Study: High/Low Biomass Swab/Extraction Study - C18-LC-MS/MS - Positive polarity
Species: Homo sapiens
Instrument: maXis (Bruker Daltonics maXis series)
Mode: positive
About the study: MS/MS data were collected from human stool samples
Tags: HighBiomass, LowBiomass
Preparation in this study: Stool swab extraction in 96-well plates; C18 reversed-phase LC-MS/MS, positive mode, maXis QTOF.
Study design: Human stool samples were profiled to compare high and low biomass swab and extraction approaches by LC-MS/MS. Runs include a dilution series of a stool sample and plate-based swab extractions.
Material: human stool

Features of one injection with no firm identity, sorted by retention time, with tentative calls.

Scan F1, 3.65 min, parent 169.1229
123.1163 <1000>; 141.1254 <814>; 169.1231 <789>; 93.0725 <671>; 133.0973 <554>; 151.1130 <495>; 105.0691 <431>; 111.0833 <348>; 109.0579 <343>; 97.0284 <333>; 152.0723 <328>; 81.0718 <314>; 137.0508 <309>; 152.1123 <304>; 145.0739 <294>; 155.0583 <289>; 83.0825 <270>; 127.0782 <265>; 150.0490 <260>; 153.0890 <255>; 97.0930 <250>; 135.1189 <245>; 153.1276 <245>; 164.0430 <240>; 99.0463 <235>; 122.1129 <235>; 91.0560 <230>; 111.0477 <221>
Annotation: Ion formula C10H17O2+; adduct and structure open. Much of the strong signal is not assigned to this ion.

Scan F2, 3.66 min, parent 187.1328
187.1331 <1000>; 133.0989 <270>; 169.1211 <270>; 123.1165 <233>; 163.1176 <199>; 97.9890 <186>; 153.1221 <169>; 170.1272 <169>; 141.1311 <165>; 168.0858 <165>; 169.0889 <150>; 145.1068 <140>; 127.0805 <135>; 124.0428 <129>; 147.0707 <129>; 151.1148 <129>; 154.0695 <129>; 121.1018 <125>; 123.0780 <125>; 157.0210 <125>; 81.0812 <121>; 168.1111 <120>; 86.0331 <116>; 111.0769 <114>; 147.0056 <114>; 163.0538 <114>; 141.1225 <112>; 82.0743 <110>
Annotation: Tentative composition C10H19O3+. Possibly formed in the source. Much of the strong signal is not assigned to this ion.

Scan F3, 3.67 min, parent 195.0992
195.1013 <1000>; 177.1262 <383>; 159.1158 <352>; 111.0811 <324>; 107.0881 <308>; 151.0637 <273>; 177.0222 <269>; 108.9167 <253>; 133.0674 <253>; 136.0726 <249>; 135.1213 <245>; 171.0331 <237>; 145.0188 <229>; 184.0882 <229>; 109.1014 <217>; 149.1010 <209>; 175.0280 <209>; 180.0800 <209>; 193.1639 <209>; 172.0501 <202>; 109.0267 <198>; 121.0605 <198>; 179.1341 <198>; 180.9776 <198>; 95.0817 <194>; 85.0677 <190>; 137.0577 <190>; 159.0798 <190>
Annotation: Ion formula C9H16NaO3+; adduct and structure open. Another ion of the same compound would help confirm this. Much of the strong signal is not assigned to this ion.

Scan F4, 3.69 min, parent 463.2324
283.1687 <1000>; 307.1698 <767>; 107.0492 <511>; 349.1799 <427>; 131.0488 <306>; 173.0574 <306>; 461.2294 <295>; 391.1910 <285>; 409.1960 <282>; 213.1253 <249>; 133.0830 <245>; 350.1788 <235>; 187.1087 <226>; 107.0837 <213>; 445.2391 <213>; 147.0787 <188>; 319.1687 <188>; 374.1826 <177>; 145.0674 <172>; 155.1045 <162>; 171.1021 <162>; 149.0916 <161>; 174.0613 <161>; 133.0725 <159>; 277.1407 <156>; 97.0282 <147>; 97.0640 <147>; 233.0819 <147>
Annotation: Tentative composition C25H35O8+. The call may need more than this one scan.

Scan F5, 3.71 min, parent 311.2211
293.2100 <1000> C18H29O3+ (loss of H2O); 309.1649 <973>; 275.1983 <807> C18H27O2+ (loss of 2 H2O); 311.2227 <684> C18H31O4+ precursor; 189.1105 <677> C9H17O4+ (loss of C9H14); 211.1686 <667> C13H23O2+ (loss of C5H8O2); 139.1109 <663> C9H15O+ (loss of C9H16O3); 293.1748 <646>; 125.0969 <557> C8H13O+ (loss of C10H18O3); 295.1928 <491> C17H27O4+ (loss of CH4); 111.0811 <485> C7H11O+; 155.1087 <467>; 167.1106 <464>; 169.0875 <433> C9H13O3+ (loss of C9H18O); 147.1165 <419> C11H15+ (loss of C7H16O4); 99.0806 <416> C6H11O+; 163.1143 <416>; 233.1178 <409>; 121.0991 <385>; 109.0612 <381>; 275.1681 <368>; 191.1467 <361>; 193.1582 <361> C13H21O+ (loss of C5H10O3); 197.1155 <361>; 274.1583 <357>; 291.1926 <347>; 93.0672 <340>; 107.0840 <333>
Annotation: Tentative composition C18H31O4+.

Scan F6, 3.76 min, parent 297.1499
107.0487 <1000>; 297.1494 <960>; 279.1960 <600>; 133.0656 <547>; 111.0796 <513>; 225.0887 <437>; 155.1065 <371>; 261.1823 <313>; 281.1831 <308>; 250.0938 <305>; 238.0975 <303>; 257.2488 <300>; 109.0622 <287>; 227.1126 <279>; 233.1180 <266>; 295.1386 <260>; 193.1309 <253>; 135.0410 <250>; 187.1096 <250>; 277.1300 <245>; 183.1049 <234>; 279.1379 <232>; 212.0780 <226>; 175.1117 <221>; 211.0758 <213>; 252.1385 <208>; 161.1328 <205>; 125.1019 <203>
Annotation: Tentative composition C19H21O3+. Much of the strong signal is not assigned to this ion.

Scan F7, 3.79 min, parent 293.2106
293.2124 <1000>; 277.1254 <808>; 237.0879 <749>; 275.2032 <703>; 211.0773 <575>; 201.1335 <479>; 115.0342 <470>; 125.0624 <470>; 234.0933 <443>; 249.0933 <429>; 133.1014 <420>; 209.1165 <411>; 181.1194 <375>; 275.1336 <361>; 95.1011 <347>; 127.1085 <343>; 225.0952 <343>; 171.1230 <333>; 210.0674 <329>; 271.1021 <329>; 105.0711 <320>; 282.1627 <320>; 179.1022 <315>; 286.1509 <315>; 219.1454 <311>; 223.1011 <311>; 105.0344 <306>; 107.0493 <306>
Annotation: Tentative composition C18H29O3+. This scan alone may not settle the call. Much of the strong signal is not assigned to this ion.

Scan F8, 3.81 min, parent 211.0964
149.0602 <1000> C9H9O2+ (loss of C2H6O2); 105.0340 <421> C7H5O+ (loss of C4H10O3); 201.0984 <259>; 193.1249 <157>; 150.0618 <138>; 167.0725 <119>; 155.1054 <115> C9H15O2+ (loss of C2O2); 211.0981 <96> C11H15O4+ precursor; 203.1007 <85>; 195.0992 <70>; 176.1504 <67>; 175.1123 <61>; 99.0437 <59> C5H7O2+ (loss of C6H8O2); 121.1043 <57>; 185.0551 <53>; 135.0824 <50>; 157.0477 <50>; 152.1213 <49>; 111.1189 <47>; 180.0796 <47>; 198.0691 <47>; 169.1211 <46>; 183.0672 <46>; 193.0927 <46>; 204.0853 <46>; 200.0952 <45>; 108.0925 <44>; 178.0687 <44>
Annotation: Likely formula C11H14O4 ([M+H]+, ion C11H15O4+).
Candidates for C11H14O4 [M+H]+, with the chance of each: 0.39 2-(2-Hydroxyethoxy)ethyl benzoate, O=C(OCCOCCO)c1ccccc1 | 0.61 none of these

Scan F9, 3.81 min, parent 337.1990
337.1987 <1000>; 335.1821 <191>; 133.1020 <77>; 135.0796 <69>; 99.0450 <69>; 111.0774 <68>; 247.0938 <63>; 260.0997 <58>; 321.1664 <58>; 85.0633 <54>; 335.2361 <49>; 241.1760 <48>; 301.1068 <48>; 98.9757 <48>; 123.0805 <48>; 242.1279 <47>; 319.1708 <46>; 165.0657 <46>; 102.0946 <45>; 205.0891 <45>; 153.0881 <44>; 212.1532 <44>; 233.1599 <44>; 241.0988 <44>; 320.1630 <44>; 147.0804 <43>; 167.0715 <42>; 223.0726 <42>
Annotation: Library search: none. Formula: undetermined. Low-mass fragments fit 133.1020 C10H13+.

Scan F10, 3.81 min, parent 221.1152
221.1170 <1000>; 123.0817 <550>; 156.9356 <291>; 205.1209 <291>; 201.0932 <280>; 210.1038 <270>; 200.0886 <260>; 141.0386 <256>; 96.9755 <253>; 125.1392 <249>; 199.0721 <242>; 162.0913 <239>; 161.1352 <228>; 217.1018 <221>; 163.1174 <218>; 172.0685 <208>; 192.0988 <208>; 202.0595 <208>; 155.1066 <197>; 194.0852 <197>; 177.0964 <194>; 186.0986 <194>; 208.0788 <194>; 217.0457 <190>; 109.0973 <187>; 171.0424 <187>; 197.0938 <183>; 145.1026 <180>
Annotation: Ion formula C11H18NaO3+; adduct and structure open. Another ion of the same compound would help confirm this. Much of the strong signal is not assigned to this ion.

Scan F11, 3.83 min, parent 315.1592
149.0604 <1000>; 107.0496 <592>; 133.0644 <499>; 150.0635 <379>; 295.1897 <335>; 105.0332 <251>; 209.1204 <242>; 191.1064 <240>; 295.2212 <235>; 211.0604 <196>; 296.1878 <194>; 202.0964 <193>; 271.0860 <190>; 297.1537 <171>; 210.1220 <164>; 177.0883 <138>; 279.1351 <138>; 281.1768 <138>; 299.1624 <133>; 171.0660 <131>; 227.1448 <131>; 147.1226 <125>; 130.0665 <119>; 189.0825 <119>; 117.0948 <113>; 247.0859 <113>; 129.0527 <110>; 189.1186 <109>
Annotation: Likely formula C19H22O4 ([M+H]+, ion C19H23O4+). Much of the strong signal is not assigned to this ion.

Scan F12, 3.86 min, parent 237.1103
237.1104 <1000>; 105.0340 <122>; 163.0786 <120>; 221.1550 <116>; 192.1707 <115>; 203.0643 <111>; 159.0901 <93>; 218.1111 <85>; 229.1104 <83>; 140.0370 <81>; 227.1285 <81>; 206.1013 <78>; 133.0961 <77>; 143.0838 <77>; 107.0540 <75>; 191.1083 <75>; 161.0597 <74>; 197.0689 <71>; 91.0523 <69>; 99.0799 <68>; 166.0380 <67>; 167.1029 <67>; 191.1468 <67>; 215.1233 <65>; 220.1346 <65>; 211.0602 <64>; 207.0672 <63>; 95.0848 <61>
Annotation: Ion formula C11H18NaO4+; adduct and structure open. Another ion of the same compound would help confirm this.

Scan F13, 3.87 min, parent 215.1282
151.1110 <1000> C10H15O+ (loss of CH2O2 + H2O); 215.1283 <903> C11H19O4+ precursor; 169.1230 <702> C10H17O2+ (loss of CH2O2); 133.1021 <651> C10H13+ (loss of CH6O4); 197.1164 <354> C11H17O3+ (loss of H2O); 109.1006 <311> C8H13+ (loss of C3H6O4); 107.0849 <207> C8H11+ (loss of C3H8O4); 93.0707 <162> C7H9+ (loss of C4H10O4); 179.1072 <159> C11H15O2+ (loss of 2 H2O); 152.1160 <100>; 123.1143 <100>; 155.1059 <96> C9H15O2+ (loss of C2H4O2); 170.1249 <85>; 125.0939 <82>; 134.1057 <77>; 204.0770 <77>; 169.0748 <76>; 91.0538 <69> C7H7+ (loss of C4H12O4); 110.1074 <66>; 107.0471 <65>; 203.1135 <63>; 182.1915 <61>; 204.0969 <61>; 136.0543 <61>; 95.0859 <60> C7H11+ (loss of C4H8O4); 212.1331 <59>; 162.0984 <57>; 147.8193 <55>
Annotation: Ion formula C11H19O4+; adduct and structure open. This scan alone may not settle the call.

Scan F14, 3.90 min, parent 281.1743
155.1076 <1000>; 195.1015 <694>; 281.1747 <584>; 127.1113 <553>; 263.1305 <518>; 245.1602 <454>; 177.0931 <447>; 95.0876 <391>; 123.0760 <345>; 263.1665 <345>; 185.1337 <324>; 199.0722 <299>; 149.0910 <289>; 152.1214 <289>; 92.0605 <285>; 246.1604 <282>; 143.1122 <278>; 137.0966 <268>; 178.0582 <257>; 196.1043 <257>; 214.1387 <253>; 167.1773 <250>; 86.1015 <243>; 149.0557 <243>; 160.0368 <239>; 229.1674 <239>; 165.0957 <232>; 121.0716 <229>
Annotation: Tentative composition C16H25O4+. Much of the strong signal is not assigned to this ion.

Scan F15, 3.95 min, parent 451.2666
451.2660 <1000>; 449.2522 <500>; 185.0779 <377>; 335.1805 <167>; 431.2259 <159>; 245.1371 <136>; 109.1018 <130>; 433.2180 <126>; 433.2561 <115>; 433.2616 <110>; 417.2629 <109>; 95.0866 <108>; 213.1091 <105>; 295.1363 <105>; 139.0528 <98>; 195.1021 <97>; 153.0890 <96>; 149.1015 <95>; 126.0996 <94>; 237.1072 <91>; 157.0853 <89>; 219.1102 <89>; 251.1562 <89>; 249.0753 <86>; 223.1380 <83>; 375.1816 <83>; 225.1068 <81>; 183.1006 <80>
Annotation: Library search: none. Formula: undetermined. Neutral losses: H2O to 433.2561. Low-mass fragments fit 109.1018 C8H13+, 95.0866 C7H11+.

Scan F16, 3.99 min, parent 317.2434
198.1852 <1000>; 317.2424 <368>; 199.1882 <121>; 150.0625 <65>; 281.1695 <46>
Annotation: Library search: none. Formula candidates: C16H33N2O4+ 0.27.

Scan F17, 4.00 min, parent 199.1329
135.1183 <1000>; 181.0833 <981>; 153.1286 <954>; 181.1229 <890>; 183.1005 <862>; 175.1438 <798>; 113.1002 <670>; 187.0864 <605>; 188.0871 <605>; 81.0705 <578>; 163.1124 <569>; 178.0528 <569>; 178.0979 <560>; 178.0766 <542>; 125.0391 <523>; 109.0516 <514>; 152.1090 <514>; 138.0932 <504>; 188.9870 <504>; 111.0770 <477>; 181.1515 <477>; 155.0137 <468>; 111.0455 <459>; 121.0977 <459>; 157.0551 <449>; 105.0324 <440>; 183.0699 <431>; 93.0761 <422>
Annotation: Ion formula C11H19O3+; adduct and structure open. Much of the strong signal is not assigned to this ion.

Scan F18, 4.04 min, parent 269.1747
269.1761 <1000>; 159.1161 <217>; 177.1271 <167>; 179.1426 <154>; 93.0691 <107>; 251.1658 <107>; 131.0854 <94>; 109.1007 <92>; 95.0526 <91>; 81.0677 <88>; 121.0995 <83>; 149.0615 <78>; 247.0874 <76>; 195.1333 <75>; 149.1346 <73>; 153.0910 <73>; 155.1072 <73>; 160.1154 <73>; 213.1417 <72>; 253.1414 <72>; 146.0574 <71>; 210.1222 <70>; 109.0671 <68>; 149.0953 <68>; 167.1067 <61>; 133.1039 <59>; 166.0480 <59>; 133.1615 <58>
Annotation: Likely formula C15H24O4 ([M+H]+, ion C15H25O4+).

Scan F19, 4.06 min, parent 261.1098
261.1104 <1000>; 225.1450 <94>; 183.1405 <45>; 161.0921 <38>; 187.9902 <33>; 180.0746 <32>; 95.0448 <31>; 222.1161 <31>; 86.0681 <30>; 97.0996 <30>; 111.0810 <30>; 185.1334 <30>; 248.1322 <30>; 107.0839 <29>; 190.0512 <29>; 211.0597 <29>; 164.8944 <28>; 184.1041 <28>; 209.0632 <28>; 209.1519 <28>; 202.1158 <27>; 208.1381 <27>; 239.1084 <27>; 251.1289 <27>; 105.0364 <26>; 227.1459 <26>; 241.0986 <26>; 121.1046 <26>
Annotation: Tentative composition C13H18NaO4+. Another ion of the same compound would help confirm this.
